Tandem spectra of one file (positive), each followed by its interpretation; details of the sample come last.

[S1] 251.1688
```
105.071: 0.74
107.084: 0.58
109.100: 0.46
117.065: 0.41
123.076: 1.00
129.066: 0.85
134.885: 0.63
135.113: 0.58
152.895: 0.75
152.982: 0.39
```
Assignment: Unassigned. It comes off at 1658 s.

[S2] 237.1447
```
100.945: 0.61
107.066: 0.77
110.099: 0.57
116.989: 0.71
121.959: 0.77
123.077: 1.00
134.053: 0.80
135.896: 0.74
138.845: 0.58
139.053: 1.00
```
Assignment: No confident match or formula. It comes off at 1662 s.

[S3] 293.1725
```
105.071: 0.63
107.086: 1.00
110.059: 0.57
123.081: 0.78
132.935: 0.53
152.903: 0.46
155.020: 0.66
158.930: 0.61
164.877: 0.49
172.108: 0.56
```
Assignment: Low-mass fragments fit 107.086 C8H11+. It comes off at 1664 s.

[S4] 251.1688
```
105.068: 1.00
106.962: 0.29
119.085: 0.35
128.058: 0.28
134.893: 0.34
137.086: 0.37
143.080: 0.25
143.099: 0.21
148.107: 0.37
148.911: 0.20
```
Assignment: Low-mass fragments fit 148.107 C5H14N3O2+. It comes off at 1670 s.

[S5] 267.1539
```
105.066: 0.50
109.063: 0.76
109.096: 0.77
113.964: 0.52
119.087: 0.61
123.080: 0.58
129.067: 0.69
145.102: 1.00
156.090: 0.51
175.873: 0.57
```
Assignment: Low-mass fragments fit 145.102 C11H13+. It comes off at 1676 s.

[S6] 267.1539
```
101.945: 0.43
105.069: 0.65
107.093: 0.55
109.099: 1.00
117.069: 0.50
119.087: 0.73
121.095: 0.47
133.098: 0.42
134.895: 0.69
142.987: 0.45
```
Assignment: Losses from the precursor: C6H10O4 to 121.095. It comes off at 1684 s.

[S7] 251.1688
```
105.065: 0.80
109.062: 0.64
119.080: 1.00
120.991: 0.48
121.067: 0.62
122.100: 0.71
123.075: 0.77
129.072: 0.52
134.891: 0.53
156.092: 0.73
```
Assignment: Low-mass fragments fit 105.065 C3H9N2O2+. It comes off at 1687 s.

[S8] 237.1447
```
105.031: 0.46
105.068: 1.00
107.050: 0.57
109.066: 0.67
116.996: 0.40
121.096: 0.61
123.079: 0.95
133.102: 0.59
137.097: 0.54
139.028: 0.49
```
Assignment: Unknown. It comes off at 1698 s.

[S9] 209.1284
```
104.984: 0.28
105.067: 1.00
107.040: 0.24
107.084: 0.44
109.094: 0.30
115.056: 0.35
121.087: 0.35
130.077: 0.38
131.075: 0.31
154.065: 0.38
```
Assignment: Tentative composition C11H17N2O2+. Some main peaks are unassigned, so the spectrum may be mixed. It comes off at 1703 s.

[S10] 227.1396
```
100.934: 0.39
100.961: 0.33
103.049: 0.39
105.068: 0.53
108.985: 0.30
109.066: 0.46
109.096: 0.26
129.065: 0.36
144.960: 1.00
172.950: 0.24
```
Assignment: Unassigned. It comes off at 1705 s.

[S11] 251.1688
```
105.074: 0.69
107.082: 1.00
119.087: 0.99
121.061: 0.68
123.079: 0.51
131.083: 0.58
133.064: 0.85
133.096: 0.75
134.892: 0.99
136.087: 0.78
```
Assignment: Low-mass fragments fit 133.096 C5H13N2O2+. It comes off at 1708 s.

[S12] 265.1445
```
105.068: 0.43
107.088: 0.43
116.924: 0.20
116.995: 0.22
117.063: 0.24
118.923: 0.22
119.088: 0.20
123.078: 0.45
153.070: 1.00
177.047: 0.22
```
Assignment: Ion C15H21O4+, likely [M+H]+ of C15H20O4; structure open. Some main peaks are unassigned, so the spectrum may be mixed. It comes off at 1709 s.

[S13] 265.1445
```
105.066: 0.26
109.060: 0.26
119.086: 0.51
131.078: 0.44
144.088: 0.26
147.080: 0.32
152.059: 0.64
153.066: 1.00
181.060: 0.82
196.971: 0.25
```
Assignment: Ion C15H21O4+, likely [M+H]+ of C15H20O4; structure open. Some main peaks are unassigned, so the spectrum may be mixed. It comes off at 1713 s.

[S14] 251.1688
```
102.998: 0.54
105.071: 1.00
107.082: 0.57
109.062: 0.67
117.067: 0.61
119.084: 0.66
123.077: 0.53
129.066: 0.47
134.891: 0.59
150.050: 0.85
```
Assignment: No confident match or formula. It comes off at 1722 s.

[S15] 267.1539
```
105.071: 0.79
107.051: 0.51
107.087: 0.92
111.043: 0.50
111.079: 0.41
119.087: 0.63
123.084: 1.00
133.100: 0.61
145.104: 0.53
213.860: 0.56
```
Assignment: Low-mass fragments fit 105.071 C8H9+. It comes off at 1724 s.

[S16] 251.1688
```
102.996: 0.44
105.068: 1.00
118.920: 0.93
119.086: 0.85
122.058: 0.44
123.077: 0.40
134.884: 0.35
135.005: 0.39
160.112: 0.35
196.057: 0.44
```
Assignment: Not annotated. It comes off at 1726 s.

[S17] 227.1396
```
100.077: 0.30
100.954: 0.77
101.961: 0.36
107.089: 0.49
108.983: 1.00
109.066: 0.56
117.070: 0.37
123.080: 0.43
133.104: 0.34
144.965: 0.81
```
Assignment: Tentative composition C11H19N2O3+. This ion alone may not settle the call. Some main peaks are unassigned, so the spectrum may be mixed. It comes off at 1738 s.

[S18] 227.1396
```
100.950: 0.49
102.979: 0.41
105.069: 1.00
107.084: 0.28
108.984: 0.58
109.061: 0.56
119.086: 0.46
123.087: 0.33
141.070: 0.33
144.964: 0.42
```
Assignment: Tentative composition C11H19N2O3+. Some main peaks are unassigned, so the spectrum may be mixed. It comes off at 1744 s.

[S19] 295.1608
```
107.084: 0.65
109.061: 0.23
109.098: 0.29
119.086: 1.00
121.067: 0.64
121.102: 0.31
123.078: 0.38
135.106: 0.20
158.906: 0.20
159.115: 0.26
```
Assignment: No confident match or formula. It comes off at 1754 s.

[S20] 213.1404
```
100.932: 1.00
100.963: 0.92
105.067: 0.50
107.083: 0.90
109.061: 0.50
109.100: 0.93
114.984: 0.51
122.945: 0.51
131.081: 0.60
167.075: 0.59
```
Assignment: Unassigned. It comes off at 1759 s.

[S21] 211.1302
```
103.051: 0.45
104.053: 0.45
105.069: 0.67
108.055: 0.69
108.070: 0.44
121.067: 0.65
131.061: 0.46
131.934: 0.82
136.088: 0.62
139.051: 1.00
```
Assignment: Unknown. It comes off at 1766 s.

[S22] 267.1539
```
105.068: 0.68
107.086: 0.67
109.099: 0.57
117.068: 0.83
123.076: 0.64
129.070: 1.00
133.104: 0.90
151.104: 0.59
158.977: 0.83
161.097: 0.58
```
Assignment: Low-mass fragments fit 107.086 C8H11+. It comes off at 1777 s.

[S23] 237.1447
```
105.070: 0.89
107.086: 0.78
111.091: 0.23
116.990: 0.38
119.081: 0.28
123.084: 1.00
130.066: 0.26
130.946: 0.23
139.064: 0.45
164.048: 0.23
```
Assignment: Low-mass fragments fit 119.081 C4H11N2O2+. It comes off at 1792 s.

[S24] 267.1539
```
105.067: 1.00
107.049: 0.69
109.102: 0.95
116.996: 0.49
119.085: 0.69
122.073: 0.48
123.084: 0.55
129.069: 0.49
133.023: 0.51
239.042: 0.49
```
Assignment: Low-mass fragments fit 109.102 C8H13+. It comes off at 1841 s.

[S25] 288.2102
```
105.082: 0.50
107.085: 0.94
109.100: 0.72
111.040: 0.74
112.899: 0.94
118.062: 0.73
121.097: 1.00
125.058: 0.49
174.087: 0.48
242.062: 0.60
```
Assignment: No confident match or formula. It comes off at 1889 s.

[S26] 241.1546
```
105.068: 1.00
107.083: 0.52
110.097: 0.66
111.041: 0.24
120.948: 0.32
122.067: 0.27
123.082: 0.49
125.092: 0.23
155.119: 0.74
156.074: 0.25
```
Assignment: Tentative composition C12H21N2O3+. Some main peaks are unassigned, so the spectrum may be mixed. It comes off at 1904 s.

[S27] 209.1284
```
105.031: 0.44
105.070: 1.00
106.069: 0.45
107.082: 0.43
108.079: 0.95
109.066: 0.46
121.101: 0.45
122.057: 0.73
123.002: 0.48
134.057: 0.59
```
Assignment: Tentative composition C11H17N2O2+. Some main peaks are unassigned, so the spectrum may be mixed. It comes off at 1906 s.

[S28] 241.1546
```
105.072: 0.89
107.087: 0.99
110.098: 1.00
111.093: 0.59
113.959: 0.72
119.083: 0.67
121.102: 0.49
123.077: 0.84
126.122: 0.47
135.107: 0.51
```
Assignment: Tentative composition C12H21N2O3+. Some main peaks are unassigned, so the spectrum may be mixed. It comes off at 1918 s.

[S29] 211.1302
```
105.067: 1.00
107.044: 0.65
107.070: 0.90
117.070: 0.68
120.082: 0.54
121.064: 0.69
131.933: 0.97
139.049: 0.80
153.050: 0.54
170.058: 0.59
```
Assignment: Low-mass fragments fit 107.070 C4H11O3+. It comes off at 1919 s.

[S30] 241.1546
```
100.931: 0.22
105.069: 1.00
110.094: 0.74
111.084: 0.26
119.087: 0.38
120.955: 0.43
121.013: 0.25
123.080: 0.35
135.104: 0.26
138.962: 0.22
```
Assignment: Tentative composition C12H21N2O3+. Some main peaks are unassigned, so the spectrum may be mixed. It comes off at 1954 s.

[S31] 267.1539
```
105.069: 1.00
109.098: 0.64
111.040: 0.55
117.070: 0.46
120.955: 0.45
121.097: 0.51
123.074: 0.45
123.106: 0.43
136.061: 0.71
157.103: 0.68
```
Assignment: Losses from the precursor: C6H10O4 to 121.097. Low-mass fragments fit 117.070 C9H9+. It comes off at 1958 s.

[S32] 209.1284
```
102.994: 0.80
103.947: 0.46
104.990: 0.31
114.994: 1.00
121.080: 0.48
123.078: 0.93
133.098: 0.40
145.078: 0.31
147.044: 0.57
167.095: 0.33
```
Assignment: Tentative composition C11H17N2O2+. Some main peaks are unassigned, so the spectrum may be mixed. It comes off at 2288 s.

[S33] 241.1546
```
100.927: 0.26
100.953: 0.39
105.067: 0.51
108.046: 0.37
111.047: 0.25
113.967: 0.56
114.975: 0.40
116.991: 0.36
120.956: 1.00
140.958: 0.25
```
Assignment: Tentative composition C12H21N2O3+. This scan alone may not settle the call. Some main peaks are unassigned, so the spectrum may be mixed. It comes off at 2292 s.

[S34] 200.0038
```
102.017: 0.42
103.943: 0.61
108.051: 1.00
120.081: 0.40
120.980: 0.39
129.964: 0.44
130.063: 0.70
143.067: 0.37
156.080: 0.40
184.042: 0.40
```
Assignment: No confident match or formula. It comes off at 2293 s.

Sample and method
Listed for the study as a whole: rat, mouse
Mass spectrometer: 6530 QTOF/MS
Preparation in this study: Plasma samples from orally dosed animals analysed by LC-MS/MS on an Agilent 6530 QTOF.
Material: plasma
Time: 4 h
Dataset: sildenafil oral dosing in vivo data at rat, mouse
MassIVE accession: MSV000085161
